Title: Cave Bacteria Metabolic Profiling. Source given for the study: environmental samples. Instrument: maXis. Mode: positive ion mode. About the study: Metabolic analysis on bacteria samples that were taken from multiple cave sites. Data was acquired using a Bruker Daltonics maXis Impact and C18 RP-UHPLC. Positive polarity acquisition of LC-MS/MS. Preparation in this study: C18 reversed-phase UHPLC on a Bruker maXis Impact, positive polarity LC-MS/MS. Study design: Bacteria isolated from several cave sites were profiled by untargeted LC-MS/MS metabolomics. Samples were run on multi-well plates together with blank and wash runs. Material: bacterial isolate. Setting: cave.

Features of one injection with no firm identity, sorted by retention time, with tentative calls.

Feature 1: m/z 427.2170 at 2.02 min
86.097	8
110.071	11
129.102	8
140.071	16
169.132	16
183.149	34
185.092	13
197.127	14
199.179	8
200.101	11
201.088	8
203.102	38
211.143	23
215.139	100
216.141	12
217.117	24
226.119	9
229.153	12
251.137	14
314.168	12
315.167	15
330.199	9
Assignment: Fragments with one fitting formula: 86.097 C5H12N+. Formula: undetermined. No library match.

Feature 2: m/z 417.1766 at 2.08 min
102.055	8	C4H8NO2+
110.070	15	C5H8N3+
125.071	39	C6H9N2O+
129.101	9	C6H13N2O+
130.066	12	C9H8N+
132.080	8	C9H10N+
143.118	13	C7H15N2O+
144.079	21
159.092	100	C10H11N2+
160.093	9
170.060	17	C11H8NO+
183.148	8	C10H19N2O+
197.127	10	C10H17N2O2+
215.136	8
229.154	27
245.114	12	C10H17N2O5+
256.143	55	C15H18N3O+
284.140	14	C16H18N3O2+
303.097	70	C15H15N2O5+
304.103	12
320.123	23	C15H18N3O5+ (C5H7NO lost)
417.176	8	C20H25N4O6+ (precursor)
Assignment: Likely O=C(O)CC(NC(=O)C(Cc1c[nH]c2ccccc12)NC(=O)C1CCCN1)C(=O)O or a close isomer (C20H24N4O6, [M+H]+).
Chance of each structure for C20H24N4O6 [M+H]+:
- O=C(O)CC(NC(=O)C(Cc1c[nH]c2ccccc12)NC(=O)C1CCCN1)C(=O)O 74%
- other 26%

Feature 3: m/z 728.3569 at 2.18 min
132.076	29	C4H10N3O2+
226.082	35
229.154	53
240.097	9
243.109	100
244.110	13
258.108	13
338.098	10
339.202	18
355.125	20
357.213	9
372.151	67
373.152	11
386.166	9
389.177	30
396.151	10
465.172	11
466.157	12
483.183	11
500.209	70
501.210	19
728.355	17	C30H50N9O12+ (precursor)
Assignment: Ion C30H50N9O12+, likely [M+H]+ of C30H49N9O12; structure open.

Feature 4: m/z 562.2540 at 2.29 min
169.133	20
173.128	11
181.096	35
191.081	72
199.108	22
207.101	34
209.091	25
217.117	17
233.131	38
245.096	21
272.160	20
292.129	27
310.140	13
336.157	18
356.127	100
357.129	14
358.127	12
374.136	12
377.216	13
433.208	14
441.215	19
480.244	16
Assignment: Losses from the precursor: C5H7NO3 to 433.208. Formula: undetermined. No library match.

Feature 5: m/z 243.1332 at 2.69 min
84.045	100	C4H6NO+
84.080	19	C5H10N+
85.048	11
86.097	41	C5H12N+
103.054	19	C8H7+
110.071	13
111.983	11
120.079	20	C8H10N+
130.069	11
132.102	16	C6H14NO2+
136.025	9
137.070	10	C7H9N2O+
155.074	10
167.026	12
171.091	9	C11H11N2+ (H8O4 lost)
175.116	11
177.104	10	C10H13N2O+ (CH6O3 lost)
182.084	12
197.129	14	C10H17N2O2+ (CH2O2 lost)
198.100	17
227.083	11
230.048	11
Assignment: Ion formula probably C11H19N2O4+.
Chance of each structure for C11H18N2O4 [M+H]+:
- Pyroglutamylleucine, CC(C)CC(NC(=O)C1CCC(=O)N1)C(=O)O 15%
- other 85%

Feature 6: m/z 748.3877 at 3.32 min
136.076	42	C8H10NO+
169.134	40	C9H17N2O+
181.097	29	C9H13N2O2+
197.128	51	C10H17N2O2+
212.103	45	C9H14N3O3+
229.155	72	C11H21N2O3+
230.113	24
231.170	23	C11H23N2O3+
245.116	11
275.101	12
292.129	47
293.132	12
328.223	100
329.226	16
421.172	28
440.250	57
441.252	14
457.265	22
512.287	15
741.393	45
742.398	15
748.386	18	C35H54N7O11+ (precursor)
Assignment: Ion C35H54N7O11+, likely [M+H]+ of C35H53N7O11; structure open. Likely class: Carboxylic acids and derivatives.
Chance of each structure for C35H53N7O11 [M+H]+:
- CC(C)CC(NC(=O)C(NC(=O)C1CCCN1C(=O)C(CCC(=O)O)NC(=O)C(CCC(N)=O)NC(=O)C(N)Cc1ccc(O)cc1)C(C)C)C(=O)O 51%
- other 49%

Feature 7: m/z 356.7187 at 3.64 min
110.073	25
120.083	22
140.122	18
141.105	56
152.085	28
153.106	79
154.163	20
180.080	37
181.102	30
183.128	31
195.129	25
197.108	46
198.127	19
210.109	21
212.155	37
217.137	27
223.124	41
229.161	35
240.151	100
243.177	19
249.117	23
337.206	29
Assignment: Formula: undetermined. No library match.

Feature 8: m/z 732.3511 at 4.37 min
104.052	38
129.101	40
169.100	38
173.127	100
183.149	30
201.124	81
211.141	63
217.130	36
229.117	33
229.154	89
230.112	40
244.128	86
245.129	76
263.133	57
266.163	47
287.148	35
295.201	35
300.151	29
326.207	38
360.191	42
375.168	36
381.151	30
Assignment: Tentative formulas, best first: C41H54N3O5S2+ (score 0.29, explains 100%). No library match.

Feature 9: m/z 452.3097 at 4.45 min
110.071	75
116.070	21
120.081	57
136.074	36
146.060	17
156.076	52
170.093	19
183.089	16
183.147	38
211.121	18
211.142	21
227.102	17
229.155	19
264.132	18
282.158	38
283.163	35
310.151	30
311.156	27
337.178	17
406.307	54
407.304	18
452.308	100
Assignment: Losses from the precursor: CH2O2 to 406.307. Fragments with one fitting formula: 116.070 C5H10NO2+. Tentative formulas, best first: C24H42N3O5+ (score 0.39, explains 95%). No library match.

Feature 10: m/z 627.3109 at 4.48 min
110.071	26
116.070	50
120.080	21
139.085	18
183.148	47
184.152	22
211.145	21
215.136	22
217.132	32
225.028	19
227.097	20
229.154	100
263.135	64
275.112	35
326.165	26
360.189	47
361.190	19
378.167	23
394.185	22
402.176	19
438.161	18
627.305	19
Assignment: Fragments with one fitting formula: 116.070 C5H10NO2+. Formula: undetermined. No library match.

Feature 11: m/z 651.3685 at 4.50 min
84.045	3
116.072	7	C5H10NO2+
120.079	4
130.055	3
136.077	2
147.075	23
169.136	4
183.147	3
195.111	3
213.123	4
215.139	3
227.102	5
229.153	8	C11H21N2O3+
243.132	3
244.129	100	C10H18N3O4+
245.132	20
281.184	3
309.179	24
310.184	7
326.207	4
354.212	3
408.246	4
Assignment: Ion C31H51N6O9+, likely [M+H]+ of C31H50N6O9; structure open.

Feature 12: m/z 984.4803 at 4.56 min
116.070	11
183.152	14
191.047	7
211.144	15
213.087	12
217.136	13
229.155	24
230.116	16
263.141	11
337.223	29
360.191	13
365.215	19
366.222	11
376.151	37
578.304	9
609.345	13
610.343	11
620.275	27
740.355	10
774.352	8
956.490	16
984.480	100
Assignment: Losses from the precursor: CO to 956.490. Fragments with one fitting formula: 116.070 C5H10NO2+. Formula: undetermined. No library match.

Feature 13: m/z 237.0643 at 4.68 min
89.039	7	C7H5+
97.077	7
120.086	6
127.054	10	C10H7+
128.051	7	C9H6N+
140.052	9
146.059	7
154.064	80	C11H8N+ (C3HNO2 lost)
155.060	10	C10H7N2+ (C4H2O2 lost)
166.063	7
167.156	8
179.059	8	C12H7N2+ (C2H2O2 lost)
180.065	6
181.074	100	C12H9N2+ (C2O2 lost)
182.077	21
191.057	9
206.070	15
207.080	6
209.070	21	C13H9N2O+ (CO lost)
210.069	8
220.078	7
227.079	21
Assignment: Ion formula probably C14H9N2O2+.

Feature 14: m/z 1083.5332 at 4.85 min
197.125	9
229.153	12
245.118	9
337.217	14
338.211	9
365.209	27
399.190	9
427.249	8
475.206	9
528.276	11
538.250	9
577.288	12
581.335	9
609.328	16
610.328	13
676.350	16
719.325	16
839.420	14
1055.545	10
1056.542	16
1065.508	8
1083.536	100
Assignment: Losses from the precursor: CO to 1055.545. Formula: undetermined. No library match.

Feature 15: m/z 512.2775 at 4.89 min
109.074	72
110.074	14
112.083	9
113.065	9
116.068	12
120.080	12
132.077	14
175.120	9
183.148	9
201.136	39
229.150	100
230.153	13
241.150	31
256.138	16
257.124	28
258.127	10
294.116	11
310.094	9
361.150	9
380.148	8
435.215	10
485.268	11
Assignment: Losses from the precursor: HCN to 485.268. Formula: undetermined. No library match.

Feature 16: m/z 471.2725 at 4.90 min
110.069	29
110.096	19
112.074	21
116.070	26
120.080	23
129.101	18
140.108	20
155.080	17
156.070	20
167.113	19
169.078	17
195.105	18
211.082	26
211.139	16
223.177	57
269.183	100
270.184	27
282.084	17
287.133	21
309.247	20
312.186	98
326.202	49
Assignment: Fragments with one fitting formula: 116.070 C5H10NO2+. Formula: undetermined. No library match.

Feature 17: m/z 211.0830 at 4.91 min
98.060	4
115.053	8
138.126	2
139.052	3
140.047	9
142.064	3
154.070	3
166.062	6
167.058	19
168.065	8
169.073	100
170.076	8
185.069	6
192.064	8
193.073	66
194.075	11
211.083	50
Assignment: Losses from the precursor: H2O to 193.073, C2H2O to 169.073. Tentative formulas, best first: C8H11N4O3+ (score 0.89, explains 71%). Top candidate: [M+H]+ of C8H10N4O3. If C8H11N4O3+: peaks explained: 193.073 C8H9N4O2+, 185.069 C6H9N4O3+, 169.073 C6H9N4O2+, 167.058 C6H7N4O2+, 166.062 C7H8N3O2+. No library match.

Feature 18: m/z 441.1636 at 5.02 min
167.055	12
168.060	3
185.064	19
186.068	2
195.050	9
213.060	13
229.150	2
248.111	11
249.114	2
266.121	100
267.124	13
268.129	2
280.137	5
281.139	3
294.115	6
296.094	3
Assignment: Ion formula probably C19H21N8O5+.

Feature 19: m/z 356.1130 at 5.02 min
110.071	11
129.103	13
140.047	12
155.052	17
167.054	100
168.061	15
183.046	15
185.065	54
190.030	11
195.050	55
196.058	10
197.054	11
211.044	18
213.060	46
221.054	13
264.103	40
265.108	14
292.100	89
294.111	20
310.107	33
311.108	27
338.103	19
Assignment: Losses from the precursor: H2O to 338.103, CH2O2 to 310.107, CH2O2 + H2O to 292.100. Formula: undetermined. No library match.

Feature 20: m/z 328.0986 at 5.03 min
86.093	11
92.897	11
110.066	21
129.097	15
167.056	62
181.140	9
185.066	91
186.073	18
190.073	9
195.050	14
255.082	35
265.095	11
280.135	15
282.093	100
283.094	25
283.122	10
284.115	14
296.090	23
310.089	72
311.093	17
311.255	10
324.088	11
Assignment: Losses from the precursor: H2O to 310.089, CH2O2 to 282.093. Tentative formulas, best first: C18H15FNO4+ (score 0.45, explains 64%). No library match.

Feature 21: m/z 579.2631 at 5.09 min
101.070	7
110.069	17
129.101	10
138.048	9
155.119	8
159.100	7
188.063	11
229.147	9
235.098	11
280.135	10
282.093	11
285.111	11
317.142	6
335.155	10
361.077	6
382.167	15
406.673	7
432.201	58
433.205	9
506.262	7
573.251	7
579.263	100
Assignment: Fragments with one fitting formula: 101.070 C4H9N2O+. Formula: undetermined. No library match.

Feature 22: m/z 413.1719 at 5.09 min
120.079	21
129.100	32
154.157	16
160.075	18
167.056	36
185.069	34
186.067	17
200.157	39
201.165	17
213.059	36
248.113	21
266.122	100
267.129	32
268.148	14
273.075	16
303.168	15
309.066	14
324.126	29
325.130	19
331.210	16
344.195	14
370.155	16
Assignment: Fragments with one fitting formula: 154.157 C10H20N+. Formula: undetermined. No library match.
